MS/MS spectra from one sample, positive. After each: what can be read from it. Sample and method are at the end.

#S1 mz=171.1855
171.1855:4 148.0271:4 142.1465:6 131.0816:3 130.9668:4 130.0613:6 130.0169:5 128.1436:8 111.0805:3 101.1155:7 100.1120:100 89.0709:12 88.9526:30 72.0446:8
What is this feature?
C10H23N2+; most likely C10H22N2 as [M+H]+. No structure assigned. Retention time: 5.1 min.
Fragment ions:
  100.1120 C6H14N+ (loss of C4H9N)
  128.1436 C8H18N+ (loss of C2H5N)
  171.1855 C10H23N2+ precursor

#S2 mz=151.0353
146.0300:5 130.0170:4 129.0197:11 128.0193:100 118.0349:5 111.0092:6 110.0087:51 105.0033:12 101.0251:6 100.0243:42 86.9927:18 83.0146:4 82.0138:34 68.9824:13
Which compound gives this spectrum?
Probably not a sample metabolite as such: magnesium adduct ion, MgC5H7N2O2+. Retention time: 5.2 min.

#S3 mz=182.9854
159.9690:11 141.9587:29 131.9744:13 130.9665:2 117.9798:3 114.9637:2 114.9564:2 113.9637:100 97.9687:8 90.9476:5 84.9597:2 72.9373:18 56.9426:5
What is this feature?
Likely inorganic or metal-containing ion. Retention time: 5.2 min.

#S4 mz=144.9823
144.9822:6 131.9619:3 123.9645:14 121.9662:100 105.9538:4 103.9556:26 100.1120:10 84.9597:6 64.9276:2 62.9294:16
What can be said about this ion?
Likely inorganic or metal-containing ion. Retention time: 5.2 min.

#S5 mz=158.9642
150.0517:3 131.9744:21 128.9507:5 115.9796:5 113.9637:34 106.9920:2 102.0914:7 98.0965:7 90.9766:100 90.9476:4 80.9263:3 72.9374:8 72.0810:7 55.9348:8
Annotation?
Likely inorganic or metal-containing ion. Retention time: 5.2 min.

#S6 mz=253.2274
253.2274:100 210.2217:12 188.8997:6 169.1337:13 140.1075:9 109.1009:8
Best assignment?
The ion is C15H29N2O+. A better scan would help confirm this. Retention time: 5.3 min.
Fragment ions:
  109.1009 C8H13+
  140.1075 C8H14NO+
  169.1337 C9H17N2O+ (loss of C6H12)
  210.2217 C14H28N+ (loss of HNCO)
  253.2274 C15H29N2O+ precursor

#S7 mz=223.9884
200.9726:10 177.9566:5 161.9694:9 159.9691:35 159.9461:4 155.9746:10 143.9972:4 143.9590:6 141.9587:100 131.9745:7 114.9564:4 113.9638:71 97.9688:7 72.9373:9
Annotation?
Likely inorganic or metal-containing ion. Retention time: 5.3 min.

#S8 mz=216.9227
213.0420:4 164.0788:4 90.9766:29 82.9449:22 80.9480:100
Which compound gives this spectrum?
Probably not a sample metabolite as such: salt cluster ion, C2O2ClF3Na3+. Retention time: 5.3 min.

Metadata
Instrument: Q Exactive
Run type: blank
Dataset: Mice GI lumen contents
